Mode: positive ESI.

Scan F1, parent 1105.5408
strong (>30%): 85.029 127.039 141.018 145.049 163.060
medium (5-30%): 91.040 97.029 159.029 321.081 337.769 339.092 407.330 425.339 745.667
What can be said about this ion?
Fragments: 407.330 C29H43O+, 163.060 C6H11O5+, 145.049 C6H9O4+, 141.018 C6H5O4+, 127.039 C6H7O3+, 85.029 C4H5O2+. Tentatively Camellioside a, CC1(C)CCC2(O)C(=O)CC3(C)C(=CCC4C5(C)CCC(OC6OC(C(=O)O)C(O)C(OC7OC(CO)C(O)C(O)C7OC7OC(CO)C(O)C(O)C7O)C6OC6OC(CO)C(O)C(O)C6O)C(C)(C)C5CCC43C)C2C1 or a related isomer (C53H84O24, [M+H]+). RT 6.3 min.
Ranked candidates for C53H84O24 [M+H]+: Camellioside a, CC1(C)CCC2(O)C(=O)CC3(C)C(=CCC4C5(C)CCC(OC6OC(C(=O)O)C(O)C(OC7OC(CO)C(O)C(O)C7OC7OC(CO)C(O)C(O)C7O)C6OC6OC(CO)C(O)C(O)C6O)C(C)(C)C5CCC43C)C2C1 (0.13); Camellidin II, CC1(C)CCC2C(=O)CC3(C)C(=CCC4C5(C)CCC(OC6OC(C(=O)O)C(O)C(OC7OC(CO)C(O)C(O)C7OC7OC(CO)C(O)C(O)C7O)C6OC6OC(CO)C(O)C(O)C6O)C(C)(C)C5CCC43C)C2(O)C1 (0.13); none of these (0.74)

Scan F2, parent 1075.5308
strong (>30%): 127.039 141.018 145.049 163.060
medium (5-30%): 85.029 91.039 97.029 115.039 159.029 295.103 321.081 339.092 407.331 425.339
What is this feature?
Fragments: 407.331 C29H43O+, 163.060 C6H11O5+, 145.049 C6H9O4+, 141.018 C6H5O4+, 127.039 C6H7O3+, 97.029 C5H5O2+. Tentatively CC1(C)CCC2(O)C(=O)CC3(C)C(=CCC4C5(C)CCC(OC6OC(C(=O)O)C(O)C(OC7OC(CO)C(O)C(O)C7OC7OCC(O)C(O)C7O)C6OC6OC(CO)C(O)C(O)C6O)C(C)(C)C5CCC43C)C2C1 or a related isomer (C52H82O23, [M+H]+). RT 6.3 min.

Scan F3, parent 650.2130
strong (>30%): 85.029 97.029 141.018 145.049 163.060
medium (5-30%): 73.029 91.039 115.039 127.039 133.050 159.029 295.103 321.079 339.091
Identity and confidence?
Best ion formula, uncertain: C23H40NO20+. RT 6.4 min.

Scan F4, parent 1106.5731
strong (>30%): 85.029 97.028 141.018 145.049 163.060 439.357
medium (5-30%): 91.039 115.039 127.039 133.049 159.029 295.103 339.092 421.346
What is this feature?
Main product ions: 439.357 C30H47O2+, 163.060 C6H11O5+, 145.049 C6H9O4+, 141.018 C6H5O4+. Tentatively Stipuleanoside r2, CC1(C)CCC2(C(=O)OC3OC(CO)C(O)C(O)C3O)CCC3(C)C(=CCC4C5(C)CCC(OC6OC(C(=O)O)C(OC7OC(CO)C(O)C7O)C(OC7OC(CO)C(O)C(O)C7O)C6O)C(C)(C)C5CCC43C)C2C1 or a related isomer (C53H84O23, [M+NH4]+). RT 6.4 min.
Ranked candidates for C53H84O23 [M+NH4]+: Pseudo-ginsenoside-RI3, CC1(C)CCC2(C(=O)OC3OCC(O)C(O)C3O)CCC3(C)C(=CCC4C5(C)CCC(OC6OC(COC7OC(C(=O)O)C(O)C(O)C7OC7OC(CO)C(O)C(O)C7O)C(O)C(O)C6O)C(C)(C)C5CCC43C)C2C1 (0.07); Stipuleanoside r2, CC1(C)CCC2(C(=O)OC3OC(CO)C(O)C(O)C3O)CCC3(C)C(=CCC4C5(C)CCC(OC6OC(C(=O)O)C(OC7OC(CO)C(O)C7O)C(OC7OC(CO)C(O)C(O)C7O)C6O)C(C)(C)C5CCC43C)C2C1 (0.03); none of these (0.90)

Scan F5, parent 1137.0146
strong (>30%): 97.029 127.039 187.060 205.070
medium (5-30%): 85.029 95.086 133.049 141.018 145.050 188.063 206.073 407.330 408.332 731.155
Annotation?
Low-mass fragments fit 145.050 C6H9O4+, 133.049 C5H9O4+, 127.039 C6H7O3+, 97.029 C5H5O2+, 95.086 C7H11+, 85.029 C4H5O2+. No formula scored well. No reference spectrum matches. RT 6.6 min.

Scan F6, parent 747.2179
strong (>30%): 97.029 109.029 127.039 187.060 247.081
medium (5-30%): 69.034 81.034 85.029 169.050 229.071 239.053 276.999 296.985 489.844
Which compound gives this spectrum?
Low-mass fragments fit 169.050 C8H9O4+, 127.039 C6H7O3+, 109.029 C6H5O2+, 97.029 C5H5O2+, 85.029 C4H5O2+, 81.034 C5H5O+, 69.034 C4H5O+. No formula scored well. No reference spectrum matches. RT 6.7 min.

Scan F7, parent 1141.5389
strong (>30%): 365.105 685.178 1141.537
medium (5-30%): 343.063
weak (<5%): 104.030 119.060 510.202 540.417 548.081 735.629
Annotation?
Peaks explained: 685.178 C24H38NaO21+, 365.105 C12H22NaO11+, 343.063 C12H16NaO10+. Tentatively CC1(C)CCC2(CO)C(=O)CC3(C)C(=CCC4C5(C)CCC(OC6OC(C(=O)O)C(O)C(OC7OC(CO)C(O)C(O)C7OC7OC(CO)C(O)C(O)C7O)C6OC6OC(CO)C(O)C(O)C6O)C(C)(C)C5CCC43C)C2C1 or a related isomer (C54H86O24, [M+Na]+). RT 6.8 min.

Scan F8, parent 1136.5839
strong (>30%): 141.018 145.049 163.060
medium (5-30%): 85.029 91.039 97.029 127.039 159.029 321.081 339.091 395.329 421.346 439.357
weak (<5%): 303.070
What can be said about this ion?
Peaks explained: 163.060 C6H11O5+, 145.049 C6H9O4+, 141.018 C6H5O4+. Tentatively Calendulaglycoside A, CC1(C)CCC2(C(=O)OC3OC(CO)C(O)C(O)C3O)CCC3(C)C(=CCC4C5(C)CCC(OC6OC(C(=O)O)C(O)C(OC7OC(CO)C(O)C(O)C7O)C6OC6OC(CO)C(O)C(O)C6O)C(C)(C)C5CCC43C)C2C1 or a related isomer (C54H86O24, [M+NH4]+). RT 6.8 min.
Ranked candidates for C54H86O24 [M+NH4]+: Calendulaglycoside A, CC1(C)CCC2(C(=O)OC3OC(CO)C(O)C(O)C3O)CCC3(C)C(=CCC4C5(C)CCC(OC6OC(C(=O)O)C(O)C(OC7OC(CO)C(O)C(O)C7O)C6OC6OC(CO)C(O)C(O)C6O)C(C)(C)C5CCC43C)C2C1 (0.10); CC1(C)CCC2(C(=O)OC3OC(CO)C(O)C(O)C3O)CCC3(C)C(=CCC4C5(C)CCC(OC6OC(C(=O)O)C(OC7OC(CO)C(O)C(O)C7O)C(OC7OC(CO)C(O)C(O)C7O)C6O)C(C)(C)C5CCC43C)C2C1 (0.10); CC1(C)CCC2(CO)C(=O)CC3(C)C(=CCC4C5(C)CCC(OC6OC(C(=O)O)C(O)C(OC7OC(CO)C(O)C(O)C7OC7OC(CO)C(O)C(O)C7O)C6OC6OC(CO)C(O)C(O)C6O)C(C)(C)C5CCC43C)C2C1 (0.10); Sandrosaponin IX, CC1(C)CCC2(C(=O)OC3OC(CO)C(O)C(O)C3O)CCC3(C)C(=CCC4C5(C)CCC(OC6OC(C(=O)O)C(O)C(O)C6OC6OC(CO)C(O)C(O)C6OC6OC(CO)C(O)C(O)C6O)C(C)(C)C5CCC43C)C2C1 (0.10); none of these (0.60)

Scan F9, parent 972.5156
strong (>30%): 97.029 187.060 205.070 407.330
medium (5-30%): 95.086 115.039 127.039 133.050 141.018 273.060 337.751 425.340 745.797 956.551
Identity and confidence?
Fragments: 407.330 C29H43O+, 187.060 C8H11O5+. Best ion formula, uncertain: C48H78NO19+. RT 6.8 min.

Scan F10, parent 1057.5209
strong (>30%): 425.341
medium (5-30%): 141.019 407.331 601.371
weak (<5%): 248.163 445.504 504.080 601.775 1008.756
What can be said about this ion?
Peaks explained: 425.341 C29H45O2+, 407.331 C29H43O+, 141.019 C6H5O4+. Best ion formula, uncertain: C52H81O22+. RT 7.0 min.
Ranked candidates for C52H82O23 [M+H-H2O]+: CC1(C)CCC2(O)C(=O)CC3(C)C(=CCC4C5(C)CCC(OC6OC(C(=O)O)C(O)C(OC7OC(CO)C(O)C(O)C7OC7OCC(O)C(O)C7O)C6OC6OC(CO)C(O)C(O)C6O)C(C)(C)C5CCC43C)C2C1 (0.18); none of these (0.82)

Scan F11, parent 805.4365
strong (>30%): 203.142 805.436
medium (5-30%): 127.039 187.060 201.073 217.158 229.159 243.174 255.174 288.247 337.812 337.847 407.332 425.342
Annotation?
Low-mass fragments fit 127.039 C6H7O3+. No formula scored well. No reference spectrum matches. RT 7.2 min.

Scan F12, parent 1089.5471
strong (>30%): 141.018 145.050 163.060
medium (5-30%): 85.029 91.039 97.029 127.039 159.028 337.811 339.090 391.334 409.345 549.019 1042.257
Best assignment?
Fragments: 163.060 C6H11O5+, 145.050 C6H9O4+, 141.018 C6H5O4+, 127.039 C6H7O3+. Tentatively Kalopanax-Saponin F, CC1(C)CCC2(C(=O)OC3OC(CO)C(O)C(O)C3O)CCC3(C)C(=CCC4C5(C)CCC(OC6OC(C(=O)O)C(O)C(OC7OC(CO)C(O)C(O)C7O)C6OC6OCC(O)C(O)C6O)C(C)(C)C5CCC43C)C2C1 or a related isomer (C53H84O23, [M+H]+). Class: Prenol lipids. RT 7.2 min.
Ranked candidates for C53H84O23 [M+H]+: Pseudo-ginsenoside-RI3, CC1(C)CCC2(C(=O)OC3OCC(O)C(O)C3O)CCC3(C)C(=CCC4C5(C)CCC(OC6OC(COC7OC(C(=O)O)C(O)C(O)C7OC7OC(CO)C(O)C(O)C7O)C(O)C(O)C6O)C(C)(C)C5CCC43C)C2C1 (0.23); Kalopanax-Saponin F, CC1(C)CCC2(C(=O)OC3OC(CO)C(O)C(O)C3O)CCC3(C)C(=CCC4C5(C)CCC(OC6OC(C(=O)O)C(O)C(OC7OC(CO)C(O)C(O)C7O)C6OC6OCC(O)C(O)C6O)C(C)(C)C5CCC43C)C2C1 (0.10); CC1(C)CCC2(C(=O)OC3OC(CO)C(O)C(O)C3O)CCC3(C)C(=CCC4C5(C)CCC(OC6OC(C(=O)O)C(OC7OCC(O)C(O)C7O)C(OC7OC(CO)C(O)C(O)C7O)C6O)C(C)(C)C5CCC43C)C2C1 (0.08); CC1(C)CCC2(C(=O)OC3OC(CO)C(O)C(O)C3O)CCC3(C)C(=CCC4C5(C)CCC(OC6OC(C(=O)O)C(O)C(O)C6OC6OC(CO)C(O)C(O)C6OC6OCC(O)C(O)C6O)C(C)(C)C5CCC43C)C2C1 (0.07); none of these (0.52)

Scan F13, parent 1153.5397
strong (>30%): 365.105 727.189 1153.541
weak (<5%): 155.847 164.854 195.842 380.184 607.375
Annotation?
Main product ions: 727.189 C26H40NaO22+, 365.105 C12H22NaO11+. Likely Escin, CC=C(C)C(=O)OC1C(OC(C)=O)C2(CO)C(O)CC3(C)C(=CCC4C5(C)CCC(OC6OC(C(=O)O)C(OC7OC(CO)C(O)C(O)C7O)C(O)C6OC6OC(CO)C(O)C(O)C6O)C(C)(CO)C5CCC43C)C2CC1(C)C or a close isomer (C55H86O24, [M+Na]+). RT 7.4 min.
Ranked candidates for C55H86O24 [M+Na]+: Escin, CC=C(C)C(=O)OC1C(OC(C)=O)C2(CO)C(O)CC3(C)C(=CCC4C5(C)CCC(OC6OC(C(=O)O)C(OC7OC(CO)C(O)C(O)C7O)C(O)C6OC6OC(CO)C(O)C(O)C6O)C(C)(CO)C5CCC43C)C2CC1(C)C (0.37); isoescin Ib, CC=C(C)C(=O)OC1C(O)C2(COC(C)=O)C(O)CC3(C)C(=CCC4C5(C)CCC(OC6OC(C(=O)O)C(OC7OC(CO)C(O)C(O)C7O)C(O)C6OC6OC(CO)C(O)C(O)C6O)C(C)(CO)C5CCC43C)C2CC1(C)C (0.05); escin IVc, CC=C(C)C(=O)OC1C(O)C(C)(C)CC2C3=CCC4C5(C)CCC(OC6OC(C(=O)O)C(OC7OC(CO)C(O)C(O)C7O)C(O)C6OC6OC(CO)C(O)C(O)C6O)C(C)(CO)C5CCC4(C)C3(C)CC(O)C21COC(C)=O (0.03); CC=C(C)C(=O)OC1C(OC(C)=O)C2(CO)C(O)CC3(C)C(=CCC4C5(C)CCC(OC6OC(C(=O)O)C(OC7OC(CO)C(O)C(O)C7OC7OC(CO)C(O)C(O)C7O)C(O)C6O)C(C)(CO)C5CCC43C)C2CC1(C)C (0.03); none of these (0.52)

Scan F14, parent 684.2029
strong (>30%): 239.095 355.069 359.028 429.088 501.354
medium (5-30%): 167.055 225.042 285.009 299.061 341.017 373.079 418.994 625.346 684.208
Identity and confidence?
Reads as siloxane background ion. RT 7.9 min.

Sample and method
Source: Camellia japonica
Instrument: Orbitrap Fusion
Study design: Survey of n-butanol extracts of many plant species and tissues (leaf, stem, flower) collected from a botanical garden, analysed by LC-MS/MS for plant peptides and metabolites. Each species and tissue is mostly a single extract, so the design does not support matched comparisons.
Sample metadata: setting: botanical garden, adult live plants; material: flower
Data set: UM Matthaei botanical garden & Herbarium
